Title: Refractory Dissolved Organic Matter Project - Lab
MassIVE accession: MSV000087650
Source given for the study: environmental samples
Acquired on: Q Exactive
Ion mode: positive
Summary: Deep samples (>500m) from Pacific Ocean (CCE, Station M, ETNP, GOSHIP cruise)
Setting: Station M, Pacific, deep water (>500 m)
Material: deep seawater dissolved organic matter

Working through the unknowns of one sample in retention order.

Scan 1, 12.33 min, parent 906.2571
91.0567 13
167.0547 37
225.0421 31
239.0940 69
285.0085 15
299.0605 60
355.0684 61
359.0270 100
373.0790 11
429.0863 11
Likely siloxane background ion. (p = 0.95)

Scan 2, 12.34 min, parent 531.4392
57.0694 29 C4H9+
71.0850 55 C5H11+
85.1007 54 C6H13+
149.0228 100 C8H5O3+
152.8855 5
167.0321 5 C8H7O4+
337.1395 5
347.8371 5
424.6990 5
466.8309 6
Ion formula probably C34H59O4+. Class: Benzene and substituted derivatives. (p = 0.81)

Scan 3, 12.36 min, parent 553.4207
171.0044 3
189.0147 2 C8H6NaO4+
357.2025 1 C20H30NaO4+
371.2179 20 C21H32NaO4+
372.2217 3
385.2355 1
553.4204 100 C34H58NaO4+ precursor
Ion formula probably C34H58NaO4+. Class: Benzene and substituted derivatives. (p = 0.85).
Candidates for C34H58O4 [M+Na]+, with the chance of each: 26% Ditridecyl phthalate, CCCCCCCCCCCCCOC(=O)c1ccccc1C(=O)OCCCCCCCCCCCCC | 12% bis(2,4,6,8-tetramethylnonyl) benzene-1,2-dicarboxylate, CC(C)CC(C)CC(C)CC(C)COC(=O)c1ccccc1C(=O)OCC(C)CC(C)CC(C)CC(C)C | 7% CCCCCCCCCC(CC)COC(=O)c1ccccc1C(=O)OCC(CC)CCCCCCCCC | 6% bis(11-methyldodecyl) benzene-1,2-dicarboxylate, CC(C)CCCCCCCCCCOC(=O)c1ccccc1C(=O)OCCCCCCCCCCC(C)C | 49% none of these

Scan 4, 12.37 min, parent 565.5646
281.2940 25 C18H37N2+
282.2781 100 C18H36NO+
299.3046 31 C18H39N2O+
309.3253 24 C20H41N2+
310.3093 100 C20H40NO+
327.3358 31 C20H43N2O+
Likely N-[2-(hexadecanoylamino)ethyl]octadecanamide, CCCCCCCCCCCCCCCCCC(=O)NCCNC(=O)CCCCCCCCCCCCCCC or a close isomer (C36H72N2O2, [M+H]+). Class: Fatty Acyls. (p = 0.73).
Candidates for C36H72N2O2 [M+H]+, with the chance of each: 73% N-[2-(hexadecanoylamino)ethyl]octadecanamide, CCCCCCCCCCCCCCCCCC(=O)NCCNC(=O)CCCCCCCCCCCCCCC | 27% none of these

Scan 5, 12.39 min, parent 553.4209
171.0044 3
189.0151 2 C8H6NaO4+
357.2022 1 C20H30NaO4+
371.2177 21 C21H32NaO4+
372.2210 4
553.4198 100 C34H58NaO4+ precursor
Ion C34H58NaO4+, likely [M+Na]+ of C34H58O4; structure open. Class: Benzene and substituted derivatives. (p = 0.80).
Candidates for C34H58O4 [M+Na]+, with the chance of each: 30% Ditridecyl phthalate, CCCCCCCCCCCCCOC(=O)c1ccccc1C(=O)OCCCCCCCCCCCCC | 11% bis(2,4,6,8-tetramethylnonyl) benzene-1,2-dicarboxylate, CC(C)CC(C)CC(C)CC(C)COC(=O)c1ccccc1C(=O)OCC(C)CC(C)CC(C)CC(C)C | 5% CCCCCCCCCC(CC)COC(=O)c1ccccc1C(=O)OCC(CC)CCCCCCCCC | 5% bis(11-methyldodecyl) benzene-1,2-dicarboxylate, CC(C)CCCCCCCCCCOC(=O)c1ccccc1C(=O)OCCCCCCCCCCC(C)C | 49% none of these

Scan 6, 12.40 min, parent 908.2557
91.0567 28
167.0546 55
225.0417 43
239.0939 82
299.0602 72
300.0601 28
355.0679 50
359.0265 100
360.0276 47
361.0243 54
Likely siloxane background ion. (p = 0.95)

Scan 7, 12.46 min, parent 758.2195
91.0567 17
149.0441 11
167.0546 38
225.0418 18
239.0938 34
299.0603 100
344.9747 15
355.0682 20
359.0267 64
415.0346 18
Likely siloxane background ion. (p = 0.95)

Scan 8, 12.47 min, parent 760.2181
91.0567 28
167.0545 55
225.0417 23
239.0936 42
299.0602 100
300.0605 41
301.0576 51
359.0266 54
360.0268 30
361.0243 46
Likely siloxane background ion. (p = 0.95)

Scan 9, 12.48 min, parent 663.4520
123.9454 4
162.9956 4
177.1688 4
358.1486 5
381.9551 5
419.7436 5
439.2057 21
495.2626 100 C30H40O4P+
551.3240 34 C34H48O4P+
640.5505 5
Ion C42H64O4P+, likely [M+H]+ of C42H63O4P; structure open. This scan alone may not settle the call. (p = 0.76).
Candidates for C42H63O4P [M+H]+, with the chance of each: 39% Tris(2,4-di-tert-butylphenyl)phosphate, CC(C)(C)c1ccc(OP(=O)(Oc2ccc(C(C)(C)C)cc2C(C)(C)C)Oc2ccc(C(C)(C)C)cc2C(C)(C)C)c(C(C)(C)C)c1 | 4% tris(2,5-ditert-butylphenyl) phosphate, CC(C)(C)c1ccc(C(C)(C)C)c(OP(=O)(Oc2cc(C(C)(C)C)ccc2C(C)(C)C)Oc2cc(C(C)(C)C)ccc2C(C)(C)C)c1 | 57% none of these

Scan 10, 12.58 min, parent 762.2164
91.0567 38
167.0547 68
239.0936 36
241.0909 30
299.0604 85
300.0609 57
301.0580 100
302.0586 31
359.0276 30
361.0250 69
No annotation.

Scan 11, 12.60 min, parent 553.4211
171.0045 2
189.0150 1 C8H6NaO4+
357.2019 1
371.2178 17 C21H32NaO4+
372.2212 3
553.4202 100 C34H58NaO4+ precursor
Ion C34H58NaO4+, likely [M+Na]+ of C34H58O4; structure open. Class: Benzene and substituted derivatives. (p = 0.82).
Candidates for C34H58O4 [M+Na]+, with the chance of each: 30% Ditridecyl phthalate, CCCCCCCCCCCCCOC(=O)c1ccccc1C(=O)OCCCCCCCCCCCCC | 11% bis(2,4,6,8-tetramethylnonyl) benzene-1,2-dicarboxylate, CC(C)CC(C)CC(C)CC(C)COC(=O)c1ccccc1C(=O)OCC(C)CC(C)CC(C)CC(C)C | 5% CCCCCCCCCC(CC)COC(=O)c1ccccc1C(=O)OCC(CC)CCCCCCCCC | 5% bis(11-methyldodecyl) benzene-1,2-dicarboxylate, CC(C)CCCCCCCCCCOC(=O)c1ccccc1C(=O)OCCCCCCCCCCC(C)C | 49% none of these

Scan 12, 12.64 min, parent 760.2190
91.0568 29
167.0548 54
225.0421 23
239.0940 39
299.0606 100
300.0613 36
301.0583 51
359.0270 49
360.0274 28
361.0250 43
Likely siloxane background ion. (p = 0.95)

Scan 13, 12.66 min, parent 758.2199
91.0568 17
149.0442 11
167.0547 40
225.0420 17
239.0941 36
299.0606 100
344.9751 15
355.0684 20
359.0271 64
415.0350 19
Likely siloxane background ion. (p = 0.95)

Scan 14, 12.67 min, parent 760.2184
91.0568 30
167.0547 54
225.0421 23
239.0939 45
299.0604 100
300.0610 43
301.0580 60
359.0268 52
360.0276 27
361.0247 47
Likely siloxane background ion. (p = 0.95)

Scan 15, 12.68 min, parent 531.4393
57.0702 25 C4H9+
71.0849 56 C5H11+
85.1005 60 C6H13+
99.1161 3
149.0226 100 C8H5O3+
167.0338 3
337.1401 6
434.5302 3
473.0924 3
483.7652 4
Ion formula probably C34H59O4+. Class: Benzene and substituted derivatives. (p = 0.81)

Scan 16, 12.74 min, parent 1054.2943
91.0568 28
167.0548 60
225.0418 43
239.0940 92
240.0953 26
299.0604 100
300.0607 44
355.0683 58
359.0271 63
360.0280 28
Likely siloxane background ion. (p = 0.95)

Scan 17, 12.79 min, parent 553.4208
171.0044 2
189.0143 1 C8H6NaO4+
313.1790 1
357.2001 1
371.2176 14 C21H32NaO4+
372.2210 2
553.4198 100 C34H58NaO4+ precursor
Ion formula probably C34H58NaO4+. Class: Benzene and substituted derivatives. (p = 0.70).
Candidates for C34H58O4 [M+Na]+, with the chance of each: 26% Ditridecyl phthalate, CCCCCCCCCCCCCOC(=O)c1ccccc1C(=O)OCCCCCCCCCCCCC | 10% bis(2,4,6,8-tetramethylnonyl) benzene-1,2-dicarboxylate, CC(C)CC(C)CC(C)CC(C)COC(=O)c1ccccc1C(=O)OCC(C)CC(C)CC(C)CC(C)C | 5% CCCCCCCCCC(CC)COC(=O)c1ccccc1C(=O)OCC(CC)CCCCCCCCC | 5% bis(11-methyldodecyl) benzene-1,2-dicarboxylate, CC(C)CCCCCCCCCCOC(=O)c1ccccc1C(=O)OCCCCCCCCCCC(C)C | 54% none of these

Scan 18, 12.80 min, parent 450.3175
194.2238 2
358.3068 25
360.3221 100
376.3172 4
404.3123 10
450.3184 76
Ranked ion formulas (unconfirmed): C24H45NNaO5+ 0.20.

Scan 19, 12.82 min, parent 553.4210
171.0046 2
189.0154 1 C8H6NaO4+
357.2033 1
371.2179 14 C21H32NaO4+
372.2216 3
553.4202 100 C34H58NaO4+ precursor
Ion formula probably C34H58NaO4+. Class: Benzene and substituted derivatives. (p = 0.56).
Candidates for C34H58O4 [M+Na]+, with the chance of each: 30% Ditridecyl phthalate, CCCCCCCCCCCCCOC(=O)c1ccccc1C(=O)OCCCCCCCCCCCCC | 4% bis(2,4,6,8-tetramethylnonyl) benzene-1,2-dicarboxylate, CC(C)CC(C)CC(C)CC(C)COC(=O)c1ccccc1C(=O)OCC(C)CC(C)CC(C)CC(C)C | 66% none of these

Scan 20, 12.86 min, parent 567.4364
65.9424 2
171.0045 4
189.0150 3 C8H6NaO4+
283.2824 4
311.3147 3
312.3156 3
371.2170 18 C21H32NaO4+
385.2305 13
402.2974 2
567.4346 100 C35H60NaO4+ precursor
Ion formula probably C35H60NaO4+. (p = 0.76).
Candidates for C35H60O4 [M+Na]+, with the chance of each: 7% CCCCCCCCCCC(CC)COC(=O)c1ccccc1C(=O)OCC(CC)CCCCCCCCC (in silico) | 4% 2-O-tetradecyl 1-O-tridecyl benzene-1,2-dicarboxylate, CCCCCCCCCCCCCCOC(=O)c1ccccc1C(=O)OCCCCCCCCCCCCC | 4% 2-(9-heptylicosan-10-yloxycarbonyl)benzoic acid, CCCCCCCCCCC(OC(=O)c1ccccc1C(=O)O)C(CCCCCCC)CCCCCCCC | 85% none of these

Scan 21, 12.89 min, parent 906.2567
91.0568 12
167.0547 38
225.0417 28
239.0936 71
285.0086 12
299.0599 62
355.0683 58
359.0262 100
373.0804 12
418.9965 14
Likely siloxane background ion. (p = 0.95)

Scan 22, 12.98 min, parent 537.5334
281.2938 24 C18H37N2+
282.2776 100 C18H36NO+
283.2807 2
299.3042 31 C18H39N2O+
Likely N-[2-(hexadecanoylamino)ethyl]hexadecanamide, CCCCCCCCCCCCCCCC(=O)NCCNC(=O)CCCCCCCCCCCCCCC or a close isomer (C34H68N2O2, [M+H]+). Class: Fatty Acyls. (p = 0.73).
Candidates for C34H68N2O2 [M+H]+, with the chance of each: 73% N-[2-(hexadecanoylamino)ethyl]hexadecanamide, CCCCCCCCCCCCCCCC(=O)NCCNC(=O)CCCCCCCCCCCCCCC | 4% 2-hexyl-N-[2-(2-hexyldecanoylamino)ethyl]decanamide, CCCCCCCCC(CCCCCC)C(=O)NCCNC(=O)C(CCCCCC)CCCCCCCC | 23% none of these

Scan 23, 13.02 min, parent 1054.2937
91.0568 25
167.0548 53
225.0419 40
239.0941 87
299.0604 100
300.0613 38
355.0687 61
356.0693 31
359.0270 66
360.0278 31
Likely siloxane background ion. (p = 0.95)

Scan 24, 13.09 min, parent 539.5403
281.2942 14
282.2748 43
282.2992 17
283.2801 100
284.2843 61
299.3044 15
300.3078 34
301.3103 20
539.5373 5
Ion formula probably C34H69N2O2+. The selected precursor is its M+2 isotope peak.

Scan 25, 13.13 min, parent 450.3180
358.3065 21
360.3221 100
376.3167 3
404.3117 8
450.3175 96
Ranked ion formulas (unconfirmed): C24H45NNaO5+ 0.14.

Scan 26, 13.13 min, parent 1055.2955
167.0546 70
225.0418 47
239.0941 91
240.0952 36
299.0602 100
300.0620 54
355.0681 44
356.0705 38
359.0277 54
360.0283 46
Likely siloxane background ion. (p = 0.95)

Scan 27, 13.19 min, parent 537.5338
281.2943 24 C18H37N2+
282.2780 100 C18H36NO+
283.2815 5
299.3047 30 C18H39N2O+
[M+H]+ of C34H68N2O2; a weak lead is N-[2-(hexadecanoylamino)ethyl]hexadecanamide, CCCCCCCCCCCCCCCC(=O)NCCNC(=O)CCCCCCCCCCCCCCC or something close to it. Class: Fatty Acyls. (p = 0.68).
Candidates for C34H68N2O2 [M+H]+, with the chance of each: 68% N-[2-(hexadecanoylamino)ethyl]hexadecanamide, CCCCCCCCCCCCCCCC(=O)NCCNC(=O)CCCCCCCCCCCCCCC | 32% none of these

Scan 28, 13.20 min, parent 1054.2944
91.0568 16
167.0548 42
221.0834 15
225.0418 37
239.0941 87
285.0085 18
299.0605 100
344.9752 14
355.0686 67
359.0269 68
Likely siloxane background ion. (p = 0.95)

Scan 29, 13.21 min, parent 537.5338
281.2940 25 C18H37N2+
282.2779 100 C18H36NO+
299.3044 32 C18H39N2O+
Likely N-[2-(hexadecanoylamino)ethyl]hexadecanamide, CCCCCCCCCCCCCCCC(=O)NCCNC(=O)CCCCCCCCCCCCCCC or a close isomer (C34H68N2O2, [M+H]+). Class: Fatty Acyls. (p = 0.73).
Candidates for C34H68N2O2 [M+H]+, with the chance of each: 73% N-[2-(hexadecanoylamino)ethyl]hexadecanamide, CCCCCCCCCCCCCCCC(=O)NCCNC(=O)CCCCCCCCCCCCCCC | 4% 2-hexyl-N-[2-(2-hexyldecanoylamino)ethyl]decanamide, CCCCCCCCC(CCCCCC)C(=O)NCCNC(=O)C(CCCCCC)CCCCCCCC | 23% none of these

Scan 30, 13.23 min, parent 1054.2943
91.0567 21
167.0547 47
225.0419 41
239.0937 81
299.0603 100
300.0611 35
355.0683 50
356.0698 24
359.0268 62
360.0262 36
Likely siloxane background ion. (p = 0.95)

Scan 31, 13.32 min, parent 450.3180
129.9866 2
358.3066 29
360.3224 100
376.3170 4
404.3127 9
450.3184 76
Ranked ion formulas (unconfirmed): C24H45NNaO5+ 0.15.

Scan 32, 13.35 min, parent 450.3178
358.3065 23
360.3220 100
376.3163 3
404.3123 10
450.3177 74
Ranked ion formulas (unconfirmed): C24H45NNaO5+ 0.19.

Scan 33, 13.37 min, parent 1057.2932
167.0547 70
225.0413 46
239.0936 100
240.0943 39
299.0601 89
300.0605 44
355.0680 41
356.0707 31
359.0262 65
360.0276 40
Likely siloxane background ion. (p = 0.95)

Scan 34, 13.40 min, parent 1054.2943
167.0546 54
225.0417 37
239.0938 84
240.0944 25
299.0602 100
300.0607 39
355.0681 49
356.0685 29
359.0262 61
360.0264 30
Likely siloxane background ion. (p = 0.95)
